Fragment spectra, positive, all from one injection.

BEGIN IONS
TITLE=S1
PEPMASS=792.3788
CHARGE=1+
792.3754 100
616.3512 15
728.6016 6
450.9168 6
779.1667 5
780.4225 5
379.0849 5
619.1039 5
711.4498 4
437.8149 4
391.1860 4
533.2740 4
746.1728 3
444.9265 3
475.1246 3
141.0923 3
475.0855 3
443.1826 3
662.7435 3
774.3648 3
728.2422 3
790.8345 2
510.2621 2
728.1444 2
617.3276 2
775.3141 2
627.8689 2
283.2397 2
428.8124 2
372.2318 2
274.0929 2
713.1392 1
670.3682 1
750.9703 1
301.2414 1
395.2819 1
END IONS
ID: Precursor loses H2O to 774.3648, C6H8O6 to 616.3512.

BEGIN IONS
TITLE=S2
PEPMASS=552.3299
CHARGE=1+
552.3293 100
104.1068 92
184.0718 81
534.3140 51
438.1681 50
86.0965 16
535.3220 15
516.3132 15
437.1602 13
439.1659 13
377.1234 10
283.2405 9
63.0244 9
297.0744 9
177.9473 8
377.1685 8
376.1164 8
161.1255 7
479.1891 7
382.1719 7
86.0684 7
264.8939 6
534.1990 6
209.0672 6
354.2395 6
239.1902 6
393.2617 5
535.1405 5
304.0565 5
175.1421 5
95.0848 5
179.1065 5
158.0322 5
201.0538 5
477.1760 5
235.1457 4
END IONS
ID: By mass alone: 104.1068 C5H14NO+, 86.0965 C5H12N+. Candidate ion formulas, none certain: C26H51NO9P+ (63% of fragment height). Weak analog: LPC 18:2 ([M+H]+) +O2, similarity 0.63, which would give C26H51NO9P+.

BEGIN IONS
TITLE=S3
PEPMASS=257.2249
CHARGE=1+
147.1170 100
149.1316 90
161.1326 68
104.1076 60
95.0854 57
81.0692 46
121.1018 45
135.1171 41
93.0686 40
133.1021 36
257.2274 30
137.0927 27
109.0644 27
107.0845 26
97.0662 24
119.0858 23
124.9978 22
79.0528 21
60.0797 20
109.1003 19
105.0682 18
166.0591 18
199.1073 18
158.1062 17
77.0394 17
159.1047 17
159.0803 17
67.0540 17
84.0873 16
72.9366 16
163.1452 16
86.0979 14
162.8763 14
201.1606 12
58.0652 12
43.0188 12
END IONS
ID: By mass alone: 161.1326 C12H17+, 147.1170 C11H15+, 104.1076 C5H14NO+.

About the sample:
Species: Homo sapiens
MS platform: 6545 Q-TOF LC/MS
Dataset: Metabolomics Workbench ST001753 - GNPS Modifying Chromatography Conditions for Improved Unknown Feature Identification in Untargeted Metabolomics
Tags: GNPS
